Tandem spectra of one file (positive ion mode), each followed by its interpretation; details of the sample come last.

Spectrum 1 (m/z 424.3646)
major: 133.0860
moderate: 97.1011 [C7H13+],151.0958 [C6H15O4+],177.1117,195.1234 [C8H19O5+],239.1494 [C10H23O6+],252.2692,270.2806
minor: 109.1012 [C8H13+],199.1330 [C11H19O3+]
Assignment: [M+NH4]+ of C22H46O6; probably Laureth-5, CCCCCCCCCCCCOCCOCCOCCOCCOCCO or a near isomer. Likely class: Organooxygen compounds. Observed at 19.2 min.
Possible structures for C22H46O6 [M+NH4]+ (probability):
  46% Laureth-5, CCCCCCCCCCCCOCCOCCOCCOCCOCCO
  54% not listed

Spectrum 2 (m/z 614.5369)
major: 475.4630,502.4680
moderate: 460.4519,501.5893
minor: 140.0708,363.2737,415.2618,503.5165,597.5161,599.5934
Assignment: Likely inorganic or metal-containing ion. A better scan would help confirm this. Observed at 21.2 min.

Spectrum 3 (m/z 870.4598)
major: 135.0805 [C9H11O+],285.1486 [C18H21O3+],325.1801 [C21H25O3+]
moderate: 107.0493 [C7H7O+],133.0649 [C9H9O+],173.0961 [C12H13O+],191.1067 [C12H15O2+],307.2632 [C20H35O2+],569.2897 [C36H41O6+],609.3210 [C39H45O6+]
Assignment: C54H64NO9+; most likely C54H60O9 as [M+NH4]+. No structure assigned. Likely class: Benzene and substituted derivatives. Observed at 21.2 min.
Possible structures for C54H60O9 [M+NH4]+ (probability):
  16% CC1(C)c2ccc(cc2)OCC(O)COc2ccc(cc2)C(C)(C)c2ccc(cc2)OCC(O)COc2ccc(cc2)C(C)(C)c2ccc(cc2)OCC(O)COc2ccc1cc2
  6% CC(C)(c1ccc(O)cc1)c1ccc(OCC(O)COc2ccc(C(C)(C)c3ccc(OCC(O)COc4ccc(C(C)(C)c5ccc(OCC6CO6)cc5)cc4)cc3)cc2)cc1 (in silico)
  3% C=C(C)c1ccccc1OCC(O)COc1ccc(C(C)(C)c2ccc(OCC(O)COc3ccc(C(C)(C)c4ccc(OCC(O)COc5ccccc5)cc4)cc3)cc2)cc1 (in silico)
  75% not listed

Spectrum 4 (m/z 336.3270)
major: 95.0857 [C7H11+],109.1013 [C8H13+],301.2891 [C22H37+],319.2999 [C22H39O+],336.3260 [precursor]
moderate: 97.1013 [C7H13+],114.0915 [C6H12NO+],121.1013 [C9H13+],123.1170 [C9H15+],135.1169 [C10H15+]
Assignment: Tentatively the lipid FA 22:2 amide (C22H41NO, [M+H]+). Observed at 19.8 min.

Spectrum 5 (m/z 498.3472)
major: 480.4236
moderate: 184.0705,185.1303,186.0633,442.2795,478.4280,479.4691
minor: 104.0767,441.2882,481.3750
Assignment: Tentative composition C24H51NO7P+. The selected precursor is its M+2 isotope peak. Observed at 19.3 min.

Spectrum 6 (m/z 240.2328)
major: 240.2322 [precursor]
moderate: 100.1123 [C6H14N+],181.1700
minor: 123.1171 [C9H15+],141.1274 [C9H17O+],164.1436
Assignment: C15H30NO+; most likely C15H29NO as [M+H]+. No structure assigned. Observed at 19.1 min.

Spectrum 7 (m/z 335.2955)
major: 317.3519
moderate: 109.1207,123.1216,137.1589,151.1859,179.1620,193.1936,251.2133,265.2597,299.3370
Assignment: Ion formula C22H39O2+; adduct and structure open. A better scan would help confirm this. Some main peaks are unassigned, so the spectrum may be mixed. Observed at 21.2 min.

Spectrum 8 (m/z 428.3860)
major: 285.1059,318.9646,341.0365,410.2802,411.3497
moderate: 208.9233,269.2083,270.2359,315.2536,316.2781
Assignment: Tentative composition C24H50N3O3+. A better scan would help confirm this. Some main peaks are unassigned, so the spectrum may be mixed. Observed at 20.5 min.

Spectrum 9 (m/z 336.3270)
major: 301.2895 [C22H37+],319.3002 [C22H39O+],336.3267 [precursor]
moderate: 95.0858 [C7H11+],97.1014 [C7H13+],109.1015 [C8H13+],114.0916 [C6H12NO+],121.1015 [C9H13+],123.1171 [C9H15+],135.1171 [C10H15+]
Assignment: Tentatively the lipid FA 22:2 amide (C22H41NO, [M+H]+). Observed at 20.7 min.

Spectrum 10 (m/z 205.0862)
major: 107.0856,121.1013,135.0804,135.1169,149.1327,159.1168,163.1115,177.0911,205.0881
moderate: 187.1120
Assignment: Ion formula C12H13O3+; adduct and structure open. A better scan would help confirm this. Observed at 20.7 min.

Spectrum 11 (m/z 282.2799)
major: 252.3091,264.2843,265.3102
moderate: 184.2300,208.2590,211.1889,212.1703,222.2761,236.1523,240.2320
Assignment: Tentative composition C18H36NO+. Some main peaks are unassigned, so the spectrum may be mixed. Observed at 20.4 min.

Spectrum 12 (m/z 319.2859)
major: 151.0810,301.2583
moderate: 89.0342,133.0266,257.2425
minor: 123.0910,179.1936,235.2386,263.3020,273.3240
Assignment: Ion formula C18H39O4+; adduct and structure open. A better scan would help confirm this. Some main peaks are unassigned, so the spectrum may be mixed. Observed at 20.2 min.

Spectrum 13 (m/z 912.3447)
major: 149.0234 [C8H5O3+],193.0495 [C10H9O4+],199.0753 [C13H11O2+],217.0859 [C13H13O3+],235.0966 [C13H15O4+],341.0656 [C18H13O7+],359.0760 [C18H15O8+],383.1130 [C21H19O7+],427.1388 [C23H23O8+],895.3160 [C49H51O16+]
Assignment: C49H54NO16+; most likely C49H50O16 as [M+NH4]+. No structure assigned. Observed at 20.4 min.

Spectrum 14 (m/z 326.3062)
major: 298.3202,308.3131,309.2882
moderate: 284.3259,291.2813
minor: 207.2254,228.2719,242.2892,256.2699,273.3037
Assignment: Ion formula C20H40NO2+; adduct and structure open. A better scan would help confirm this. Some main peaks are unassigned, so the spectrum may be mixed. Observed at 20.5 min.

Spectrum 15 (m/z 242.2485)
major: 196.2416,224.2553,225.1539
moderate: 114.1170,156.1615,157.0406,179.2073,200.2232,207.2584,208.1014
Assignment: Tentative composition C15H32NO+. A better scan would help confirm this. Some main peaks are unassigned, so the spectrum may be mixed. Observed at 20.0 min.

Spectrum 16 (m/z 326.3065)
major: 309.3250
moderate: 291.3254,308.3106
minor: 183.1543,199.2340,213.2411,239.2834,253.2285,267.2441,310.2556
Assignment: Ion formula C20H40NO2+; adduct and structure open. Some main peaks are unassigned, so the spectrum may be mixed. Observed at 19.5 min.

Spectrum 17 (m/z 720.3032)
major: 149.0233 [C8H5O3+],199.0751 [C13H11O2+],235.0963 [C13H15O4+],401.1229 [C21H21O8+],617.2009 [C34H33O11+],703.2750 [C39H43O12+]
moderate: 184.0733 [C9H12O4+•],217.0857 [C13H13O3+],383.1131 [C21H19O7+],469.1860 [C26H29O8+]
Assignment: Tentative composition C39H46NO12+. Observed at 21.3 min.

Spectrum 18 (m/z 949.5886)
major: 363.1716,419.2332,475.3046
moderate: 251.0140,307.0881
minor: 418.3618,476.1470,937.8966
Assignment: Tentative composition C56H87O8P2+. A better scan would help confirm this. Observed at 19.6 min.
Possible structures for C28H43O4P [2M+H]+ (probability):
  29% bis(2,4-ditert-butylphenyl) hydrogen phosphate, CC(C)(C)c1ccc(OP(=O)(O)Oc2ccc(C(C)(C)C)cc2C(C)(C)C)c(C(C)(C)C)c1
  3% bis(2,6-ditert-butylphenyl) hydrogen phosphate, CC(C)(C)c1cccc(C(C)(C)C)c1OP(=O)(O)Oc1c(C(C)(C)C)cccc1C(C)(C)C
  68% not listed

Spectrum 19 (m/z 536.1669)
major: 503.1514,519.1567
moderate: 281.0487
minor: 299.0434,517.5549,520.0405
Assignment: Likely siloxane background ion. A better scan would help confirm this. Observed at 19.9 min.

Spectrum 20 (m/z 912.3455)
major: 149.0234 [C8H5O3+],193.0495 [C10H9O4+],199.0752 [C13H11O2+],235.0964 [C13H15O4+],401.1229 [C21H21O8+],427.1385 [C23H23O8+],895.3160 [C49H51O16+]
moderate: 217.0858 [C13H13O3+],359.0760 [C18H15O8+],809.2444 [C44H41O15+]
Assignment: C49H54NO16+; most likely C49H50O16 as [M+NH4]+. No structure assigned. Observed at 21.5 min.

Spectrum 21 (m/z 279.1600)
major: 149.0234 [C8H5O3+]
moderate: 95.0857 [C7H11+],109.1015 [C8H13+],121.1012 [C9H13+],123.1170 [C9H15+],135.1168 [C10H15+],137.0964 [C9H13O+],137.1329 [C10H17+],261.2211,262.2252
Assignment: C16H23O4+; most likely C16H22O4 as [M+H]+. No structure assigned. Likely class: Benzene and substituted derivatives. Observed at 19.9 min.
Possible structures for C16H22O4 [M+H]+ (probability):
  20% Dibutyl phthalate, CCCCOC(=O)c1ccccc1C(=O)OCCCC
  11% Diisobutyl phthalate, CC(C)COC(=O)c1ccccc1C(=O)OCC(C)C
  6% MEHP, CCCCC(CC)COC(=O)c1ccccc1C(=O)O
  4% Octyl hydrogen phthalate, CCCCCCCCOC(=O)c1ccccc1C(=O)O
  59% not listed

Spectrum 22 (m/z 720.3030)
major: 149.0234 [C8H5O3+],235.0966 [C13H15O4+],703.2756 [C39H43O12+]
moderate: 199.0753 [C13H11O2+],217.0859 [C13H13O3+],383.1129 [C21H19O7+],401.1230 [C21H21O8+],469.1862 [C26H29O8+],617.2015 [C34H33O11+]
minor: 303.1592
Assignment: Tentative composition C39H46NO12+. Observed at 19.4 min.

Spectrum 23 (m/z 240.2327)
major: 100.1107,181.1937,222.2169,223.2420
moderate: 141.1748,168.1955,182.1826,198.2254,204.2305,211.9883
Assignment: Tentative composition C15H30NO+. Observed at 20.3 min.

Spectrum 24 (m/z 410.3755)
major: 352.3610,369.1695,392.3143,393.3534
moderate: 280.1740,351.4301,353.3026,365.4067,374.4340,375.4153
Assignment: Tentative composition C24H48N3O2+. A better scan would help confirm this. Some main peaks are unassigned, so the spectrum may be mixed. Observed at 21.1 min.

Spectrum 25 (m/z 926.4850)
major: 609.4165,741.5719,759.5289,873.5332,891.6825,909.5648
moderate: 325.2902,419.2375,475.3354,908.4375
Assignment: Ion formula C57H68NO10+; adduct and structure open. A better scan would help confirm this. Some main peaks are unassigned, so the spectrum may be mixed. Observed at 20.7 min.

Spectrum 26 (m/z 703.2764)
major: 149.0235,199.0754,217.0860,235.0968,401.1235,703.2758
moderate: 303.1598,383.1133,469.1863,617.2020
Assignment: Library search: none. Formula candidates: C39H43O12+ (score 0.35, explains 100%). Observed at 19.5 min.

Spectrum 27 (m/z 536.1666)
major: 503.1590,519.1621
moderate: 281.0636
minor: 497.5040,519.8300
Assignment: Likely siloxane background ion. A better scan would help confirm this. Observed at 21.0 min.

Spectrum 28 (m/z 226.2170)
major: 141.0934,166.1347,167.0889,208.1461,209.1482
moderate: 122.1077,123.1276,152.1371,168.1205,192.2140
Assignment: Tentative composition C14H28NO+. A better scan would help confirm this. Some main peaks are unassigned, so the spectrum may be mixed. Observed at 19.1 min.

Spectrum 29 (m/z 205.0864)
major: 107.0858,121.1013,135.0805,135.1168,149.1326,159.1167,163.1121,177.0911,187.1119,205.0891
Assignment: Ion formula C12H13O3+; adduct and structure open. Observed at 19.7 min.

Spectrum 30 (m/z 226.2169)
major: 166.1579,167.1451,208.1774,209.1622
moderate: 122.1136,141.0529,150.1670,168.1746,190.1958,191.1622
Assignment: Tentative composition C14H28NO+. A better scan would help confirm this. Some main peaks are unassigned, so the spectrum may be mixed. Observed at 20.2 min.

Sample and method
Species: Homo sapiens
Mass spectrometer: LTQ Orbitrap Velos
Method: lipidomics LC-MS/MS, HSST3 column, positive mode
Material: primary lung fibroblasts
Treatment: icMERS-CoV infection
Time: 0 h
Title: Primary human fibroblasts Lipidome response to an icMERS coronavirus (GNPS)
